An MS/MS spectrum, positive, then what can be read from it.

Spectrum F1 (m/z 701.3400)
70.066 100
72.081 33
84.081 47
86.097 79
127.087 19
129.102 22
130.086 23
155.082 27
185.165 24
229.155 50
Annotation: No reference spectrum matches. Formula: undetermined. Low-mass fragments fit 155.082 C7H11N2O2+, 130.086 C6H12NO2+, 127.087 C6H11N2O+, 86.097 C5H12N+, 84.081 C5H10N+, 72.081 C4H10N+, 70.066 C4H8N+. Elutes at 2.2 min.

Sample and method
Species: Mus musculus
MS platform: Q Exactive
Run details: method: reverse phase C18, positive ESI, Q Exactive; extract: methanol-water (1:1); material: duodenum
Project: ABX 3D Mouse Plates 1-16
Keywords: 3DMouse
MassIVE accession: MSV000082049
